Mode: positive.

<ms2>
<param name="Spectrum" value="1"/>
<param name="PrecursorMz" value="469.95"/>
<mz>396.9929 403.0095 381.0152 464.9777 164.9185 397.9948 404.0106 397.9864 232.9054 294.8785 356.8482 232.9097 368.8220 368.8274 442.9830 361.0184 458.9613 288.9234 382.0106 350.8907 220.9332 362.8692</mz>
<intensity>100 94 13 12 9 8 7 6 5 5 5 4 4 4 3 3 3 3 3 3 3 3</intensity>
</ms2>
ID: Reads as inorganic or metal-containing ion. This scan alone may not settle the call. Estimated probability 0.78. RT = 1.6 min

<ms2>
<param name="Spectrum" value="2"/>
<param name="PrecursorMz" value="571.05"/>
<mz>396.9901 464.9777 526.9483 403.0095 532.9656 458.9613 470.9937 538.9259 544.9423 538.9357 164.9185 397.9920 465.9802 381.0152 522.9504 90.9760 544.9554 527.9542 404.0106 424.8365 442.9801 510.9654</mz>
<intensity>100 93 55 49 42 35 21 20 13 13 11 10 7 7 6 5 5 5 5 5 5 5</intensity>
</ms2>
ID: Reads as inorganic or metal-containing ion. Estimated probability 0.80. RT = 1.6 min

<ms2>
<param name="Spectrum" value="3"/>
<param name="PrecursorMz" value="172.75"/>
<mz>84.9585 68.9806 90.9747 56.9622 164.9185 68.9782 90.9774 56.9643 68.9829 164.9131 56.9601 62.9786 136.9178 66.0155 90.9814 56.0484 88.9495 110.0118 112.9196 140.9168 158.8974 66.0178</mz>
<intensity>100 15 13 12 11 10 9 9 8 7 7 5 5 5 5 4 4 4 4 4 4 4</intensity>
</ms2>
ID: Reads as inorganic or metal-containing ion. Estimated probability 0.80. RT = 1.6 min

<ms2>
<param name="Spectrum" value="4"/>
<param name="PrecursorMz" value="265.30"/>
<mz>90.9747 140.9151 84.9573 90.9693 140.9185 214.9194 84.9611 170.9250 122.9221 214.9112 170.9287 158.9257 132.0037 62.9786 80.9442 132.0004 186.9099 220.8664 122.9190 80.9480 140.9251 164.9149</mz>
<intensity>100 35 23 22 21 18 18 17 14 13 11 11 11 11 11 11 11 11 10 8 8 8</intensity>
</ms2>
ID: Reads as inorganic or metal-containing ion. Estimated probability 0.80. RT = 1.6 min

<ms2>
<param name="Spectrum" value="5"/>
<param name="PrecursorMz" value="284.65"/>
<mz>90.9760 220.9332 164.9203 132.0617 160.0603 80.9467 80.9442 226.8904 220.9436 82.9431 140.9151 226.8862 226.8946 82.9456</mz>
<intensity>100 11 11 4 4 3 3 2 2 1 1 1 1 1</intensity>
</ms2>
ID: Reads as inorganic or metal-containing ion. Estimated probability 0.80. RT = 1.6 min

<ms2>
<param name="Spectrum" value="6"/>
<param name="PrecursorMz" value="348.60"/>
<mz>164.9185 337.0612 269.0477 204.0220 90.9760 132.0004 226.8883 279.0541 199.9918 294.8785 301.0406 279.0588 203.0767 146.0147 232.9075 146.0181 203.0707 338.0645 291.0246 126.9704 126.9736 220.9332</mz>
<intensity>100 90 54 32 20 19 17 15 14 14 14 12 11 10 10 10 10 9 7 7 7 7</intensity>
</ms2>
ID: Reads as inorganic or metal-containing ion. This scan alone may not settle the call. Estimated probability 0.78. RT = 1.6 min

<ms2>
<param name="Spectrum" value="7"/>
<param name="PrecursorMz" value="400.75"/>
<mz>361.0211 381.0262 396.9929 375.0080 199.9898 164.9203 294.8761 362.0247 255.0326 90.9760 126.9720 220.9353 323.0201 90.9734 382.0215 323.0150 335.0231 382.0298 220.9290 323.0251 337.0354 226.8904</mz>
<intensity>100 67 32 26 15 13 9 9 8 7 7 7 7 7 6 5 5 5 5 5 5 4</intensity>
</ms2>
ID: Reads as inorganic or metal-containing ion. This scan alone may not settle the call. Estimated probability 0.78. RT = 1.6 min

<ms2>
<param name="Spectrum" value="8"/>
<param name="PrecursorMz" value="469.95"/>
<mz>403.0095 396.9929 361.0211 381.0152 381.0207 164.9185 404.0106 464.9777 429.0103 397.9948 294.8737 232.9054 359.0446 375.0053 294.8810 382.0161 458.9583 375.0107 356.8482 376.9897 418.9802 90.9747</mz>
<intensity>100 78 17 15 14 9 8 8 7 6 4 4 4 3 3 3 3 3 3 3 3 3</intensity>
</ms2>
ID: Reads as inorganic or metal-containing ion. This scan alone may not settle the call. Estimated probability 0.78. RT = 1.6 min

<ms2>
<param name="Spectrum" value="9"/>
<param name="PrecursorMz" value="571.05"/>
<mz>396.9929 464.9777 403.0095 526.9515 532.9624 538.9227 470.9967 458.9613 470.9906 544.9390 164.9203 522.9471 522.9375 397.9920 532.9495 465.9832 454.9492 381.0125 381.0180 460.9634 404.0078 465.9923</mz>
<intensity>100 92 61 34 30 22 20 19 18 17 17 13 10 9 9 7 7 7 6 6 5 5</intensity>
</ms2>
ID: Reads as inorganic or metal-containing ion. Estimated probability 0.80. RT = 1.6 min

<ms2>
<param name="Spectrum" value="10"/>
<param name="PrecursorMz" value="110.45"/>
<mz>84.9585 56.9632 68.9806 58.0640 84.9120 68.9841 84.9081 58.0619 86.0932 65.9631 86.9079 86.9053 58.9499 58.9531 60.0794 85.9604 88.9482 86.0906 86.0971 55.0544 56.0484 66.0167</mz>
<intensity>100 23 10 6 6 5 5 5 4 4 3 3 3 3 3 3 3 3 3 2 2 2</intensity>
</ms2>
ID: Reads as inorganic or metal-containing ion. Estimated probability 0.80. RT = 1.6 min

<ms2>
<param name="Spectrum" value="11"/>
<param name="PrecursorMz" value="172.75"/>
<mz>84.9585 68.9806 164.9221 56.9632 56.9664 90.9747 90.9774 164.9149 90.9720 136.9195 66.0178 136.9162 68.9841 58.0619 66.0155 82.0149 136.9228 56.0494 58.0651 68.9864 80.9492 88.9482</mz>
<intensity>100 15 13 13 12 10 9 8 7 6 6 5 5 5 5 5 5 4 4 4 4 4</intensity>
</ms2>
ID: Reads as inorganic or metal-containing ion. Estimated probability 0.80. RT = 1.6 min

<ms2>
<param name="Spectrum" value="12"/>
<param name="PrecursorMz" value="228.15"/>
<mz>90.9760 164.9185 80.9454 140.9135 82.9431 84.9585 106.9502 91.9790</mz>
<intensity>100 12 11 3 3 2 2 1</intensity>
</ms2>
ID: Reads as inorganic or metal-containing ion. This scan alone may not settle the call. Estimated probability 0.78. RT = 1.6 min

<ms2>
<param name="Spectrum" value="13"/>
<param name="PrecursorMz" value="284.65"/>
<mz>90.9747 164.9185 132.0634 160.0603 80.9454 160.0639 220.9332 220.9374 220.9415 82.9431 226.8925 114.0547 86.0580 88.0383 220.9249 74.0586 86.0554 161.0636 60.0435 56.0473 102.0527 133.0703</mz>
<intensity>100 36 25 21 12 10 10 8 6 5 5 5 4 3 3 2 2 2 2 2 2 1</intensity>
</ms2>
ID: Reads as inorganic or metal-containing ion. This scan alone may not settle the call. Estimated probability 0.78. RT = 1.6 min

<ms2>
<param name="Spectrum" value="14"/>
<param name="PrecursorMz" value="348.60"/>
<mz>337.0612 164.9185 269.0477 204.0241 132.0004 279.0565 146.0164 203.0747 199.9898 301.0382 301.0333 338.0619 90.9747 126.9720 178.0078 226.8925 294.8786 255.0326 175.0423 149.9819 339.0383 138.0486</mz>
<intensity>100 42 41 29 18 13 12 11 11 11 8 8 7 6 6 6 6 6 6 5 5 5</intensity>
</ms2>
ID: Reads as inorganic or metal-containing ion. This scan alone may not settle the call. Estimated probability 0.78. RT = 1.6 min

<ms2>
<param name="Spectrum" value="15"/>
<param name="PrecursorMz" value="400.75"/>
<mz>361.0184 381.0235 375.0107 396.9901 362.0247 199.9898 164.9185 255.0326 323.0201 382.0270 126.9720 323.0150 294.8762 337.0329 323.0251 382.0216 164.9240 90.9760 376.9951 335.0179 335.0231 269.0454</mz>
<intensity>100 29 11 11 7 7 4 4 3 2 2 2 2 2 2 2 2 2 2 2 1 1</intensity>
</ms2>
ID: Reads as inorganic or metal-containing ion. This scan alone may not settle the call. Estimated probability 0.78. RT = 1.6 min

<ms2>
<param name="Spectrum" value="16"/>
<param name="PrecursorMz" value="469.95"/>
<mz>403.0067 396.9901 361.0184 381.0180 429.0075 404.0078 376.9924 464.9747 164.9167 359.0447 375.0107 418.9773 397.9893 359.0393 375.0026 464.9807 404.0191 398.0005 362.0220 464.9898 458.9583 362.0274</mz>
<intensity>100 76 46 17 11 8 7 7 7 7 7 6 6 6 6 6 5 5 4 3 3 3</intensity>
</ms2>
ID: Reads as inorganic or metal-containing ion. This scan alone may not settle the call. Estimated probability 0.78. RT = 1.6 min

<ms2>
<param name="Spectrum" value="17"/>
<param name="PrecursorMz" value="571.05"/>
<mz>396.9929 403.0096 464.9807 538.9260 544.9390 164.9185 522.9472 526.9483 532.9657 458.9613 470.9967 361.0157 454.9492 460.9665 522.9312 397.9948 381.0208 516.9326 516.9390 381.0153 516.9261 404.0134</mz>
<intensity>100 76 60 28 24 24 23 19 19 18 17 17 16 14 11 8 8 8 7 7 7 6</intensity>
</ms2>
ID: Reads as inorganic or metal-containing ion. Estimated probability 0.80. RT = 1.6 min

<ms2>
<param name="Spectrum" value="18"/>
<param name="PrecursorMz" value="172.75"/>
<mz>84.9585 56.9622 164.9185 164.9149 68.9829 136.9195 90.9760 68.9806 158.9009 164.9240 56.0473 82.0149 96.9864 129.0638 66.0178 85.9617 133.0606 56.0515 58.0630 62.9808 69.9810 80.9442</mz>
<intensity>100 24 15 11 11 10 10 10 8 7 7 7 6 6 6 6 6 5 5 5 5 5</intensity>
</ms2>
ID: Reads as inorganic or metal-containing ion. This scan alone may not settle the call. Estimated probability 0.78. RT = 1.6 min

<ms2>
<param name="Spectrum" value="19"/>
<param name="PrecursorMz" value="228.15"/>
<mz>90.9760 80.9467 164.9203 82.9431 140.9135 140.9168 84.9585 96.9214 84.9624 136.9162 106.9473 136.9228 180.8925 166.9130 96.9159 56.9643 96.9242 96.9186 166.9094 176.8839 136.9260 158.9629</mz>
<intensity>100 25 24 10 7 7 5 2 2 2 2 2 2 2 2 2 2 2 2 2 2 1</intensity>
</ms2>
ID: Reads as inorganic or metal-containing ion. This scan alone may not settle the call. Estimated probability 0.78. RT = 1.6 min

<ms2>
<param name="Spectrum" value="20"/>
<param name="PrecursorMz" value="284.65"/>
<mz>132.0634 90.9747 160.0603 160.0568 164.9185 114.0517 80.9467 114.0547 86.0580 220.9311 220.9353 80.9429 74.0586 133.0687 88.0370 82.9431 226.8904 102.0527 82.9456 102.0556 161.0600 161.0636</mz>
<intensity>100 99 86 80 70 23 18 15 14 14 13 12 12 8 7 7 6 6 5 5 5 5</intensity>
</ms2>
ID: Reads as inorganic or metal-containing ion. This scan alone may not settle the call. Estimated probability 0.78. RT = 1.6 min

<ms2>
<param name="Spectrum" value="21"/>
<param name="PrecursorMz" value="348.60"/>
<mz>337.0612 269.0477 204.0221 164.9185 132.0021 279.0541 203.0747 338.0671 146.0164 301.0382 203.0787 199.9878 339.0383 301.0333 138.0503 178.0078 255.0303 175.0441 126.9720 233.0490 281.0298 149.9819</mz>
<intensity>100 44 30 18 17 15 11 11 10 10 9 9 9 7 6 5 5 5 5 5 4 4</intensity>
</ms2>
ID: Reads as inorganic or metal-containing ion. This scan alone may not settle the call. Estimated probability 0.78. RT = 1.6 min

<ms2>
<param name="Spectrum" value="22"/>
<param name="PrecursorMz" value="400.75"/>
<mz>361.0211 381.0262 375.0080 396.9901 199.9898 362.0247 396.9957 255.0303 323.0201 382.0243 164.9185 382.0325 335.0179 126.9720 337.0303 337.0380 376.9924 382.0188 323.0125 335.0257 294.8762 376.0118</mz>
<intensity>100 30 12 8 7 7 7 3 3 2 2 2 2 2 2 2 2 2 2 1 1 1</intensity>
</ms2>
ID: Reads as inorganic or metal-containing ion. This scan alone may not settle the call. Estimated probability 0.78. RT = 1.6 min

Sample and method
Species named by the depositors: Water
Sample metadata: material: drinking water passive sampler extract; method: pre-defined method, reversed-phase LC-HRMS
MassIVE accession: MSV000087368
